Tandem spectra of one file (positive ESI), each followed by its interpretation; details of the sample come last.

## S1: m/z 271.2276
57.070 (29, C4H9+), 69.070 (52, C5H9+), 81.070 (46, C6H9+), 83.086 (34, C6H11+), 84.045 (39), 85.065 (25, C5H9O+), 95.086 (55, C7H11+), 97.101 (56, C7H13+), 109.101 (42, C8H13+), 125.096 (31, C8H13O+), 129.066 (25), 130.050 (100), 147.076 (36), 217.196 (26, C16H25+ loss of 3 H2O)
Ion formula probably C16H31O3+. A better scan would help confirm this. Retention 5.2 min.

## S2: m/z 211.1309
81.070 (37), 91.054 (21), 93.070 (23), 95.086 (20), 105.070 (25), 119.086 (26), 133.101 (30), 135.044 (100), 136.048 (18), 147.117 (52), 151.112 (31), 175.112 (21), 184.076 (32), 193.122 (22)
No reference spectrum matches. No confident formula. By mass alone: 133.101 C10H13+, 105.070 C8H9+. Retention 5.2 min.

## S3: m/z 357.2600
67.055 (3, C5H7+), 69.070 (3, C5H9+), 81.070 (10, C6H9+), 85.028 (4, C4H5O2+), 91.054 (3, C7H7+), 93.070 (3, C7H9+), 95.086 (17, C7H11+), 109.101 (5, C8H13+), 121.101 (4, C9H13+), 131.086 (3, C10H11+), 135.117 (3, C10H15+), 137.132 (10, C10H17+), 221.154 (3), 357.261 (100, precursor)
Tentatively 2-[2-[2-(2-decoxyethoxy)ethoxy]ethoxy]ethanol, CCCCCCCCCCOCCOCCOCCOCCO or a related isomer (C18H38O5, [M+Na]+). Likely class: Organooxygen compounds. This ion alone may not settle the call. Retention 5.2 min.

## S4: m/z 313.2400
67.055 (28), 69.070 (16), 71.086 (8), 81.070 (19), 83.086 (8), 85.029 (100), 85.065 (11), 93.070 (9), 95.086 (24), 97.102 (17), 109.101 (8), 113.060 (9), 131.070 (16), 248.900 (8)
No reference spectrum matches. No confident formula. By mass alone: 113.060 C6H9O2+, 109.101 C8H13+, 97.102 C7H13+, 95.086 C7H11+, 93.070 C7H9+, 85.065 C5H9O+, 85.029 C4H5O2+, 83.086 C6H11+, 81.070 C6H9+, 71.086 C5H11+, 69.070 C5H9+, 67.055 C5H7+. Retention 5.3 min.

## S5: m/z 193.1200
91.054 (31, C7H7+), 105.034 (34, C7H5O+ loss of C5H12O), 105.070 (32, C8H9+ loss of C4H8O2), 119.049 (66, C8H7O+ loss of C4H10O), 128.107 (47), 133.065 (34, C9H9O+ loss of C3H8O), 133.101 (72, C10H13+ loss of C2H4O2), 135.044 (48, C8H7O2+ loss of C4H10), 146.060 (100), 146.096 (21), 147.064 (24), 147.117 (28, C11H15+ loss of CH2O2), 175.112 (27, C12H15O+ loss of H2O), 193.123 (31, precursor)
Composition C12H17O2+; not identified further. Retention 5.2 min.

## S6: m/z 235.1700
57.070 (18, C4H9+), 91.055 (3, C7H7+), 93.070 (2, C7H9+), 119.086 (2, C9H11+), 131.086 (2, C10H11+), 133.101 (2, C10H13+), 171.117 (2, C13H15+ loss of C2H8O2), 177.055 (2), 179.107 (24, C11H15O2+ loss of C4H8), 189.128 (2, C13H17O+ loss of C2H6O), 193.931 (2), 211.941 (2), 217.124 (3), 235.170 (100, precursor)
Tentatively 3,5-Ditert-butyl-4-hydroxybenzaldehyde, CC(C)(C)c1cc(C=O)cc(C(C)(C)C)c1O or a related isomer (C15H22O2, [M+H]+). Retention 5.2 min.
Ranked candidates for C15H22O2 [M+H]+: 3,5-Ditert-butyl-4-hydroxybenzaldehyde, CC(C)(C)c1cc(C=O)cc(C(C)(C)C)c1O 0.41 | 3,5-Di-tert-butylsalicylaldehyde, CC(C)(C)c1cc(C=O)c(O)c(C(C)(C)C)c1 0.06 | not listed 0.53

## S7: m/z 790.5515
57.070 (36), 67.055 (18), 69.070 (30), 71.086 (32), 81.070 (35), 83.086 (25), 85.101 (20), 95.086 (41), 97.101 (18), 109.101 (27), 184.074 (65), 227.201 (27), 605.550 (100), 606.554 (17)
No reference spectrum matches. No confident formula. By mass alone: 109.101 C8H13+, 97.101 C7H13+, 95.086 C7H11+, 85.101 C6H13+, 83.086 C6H11+, 81.070 C6H9+, 71.086 C5H11+, 69.070 C5H9+, 67.055 C5H7+, 57.070 C4H9+. Retention 5.3 min.

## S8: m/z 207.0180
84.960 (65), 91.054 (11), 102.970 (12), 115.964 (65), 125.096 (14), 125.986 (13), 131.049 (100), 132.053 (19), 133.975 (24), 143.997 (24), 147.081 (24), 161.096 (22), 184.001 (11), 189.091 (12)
Probably not a sample metabolite as such: calcium adduct ion, CaC6H10NO3Na+. Retention 5.3 min.

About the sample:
Species: Homo sapiens
Mass spectrometer: Q Exactive
Study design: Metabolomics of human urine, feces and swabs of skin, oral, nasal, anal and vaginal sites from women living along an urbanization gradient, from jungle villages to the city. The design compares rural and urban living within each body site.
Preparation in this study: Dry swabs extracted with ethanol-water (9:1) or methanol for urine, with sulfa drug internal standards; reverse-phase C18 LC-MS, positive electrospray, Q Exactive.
Sample metadata: method: C18 positive ESI, Q Exactive; extract: methanol; clinical group: healthy; material: urine
Title: Amerindians UrbanizationGradient
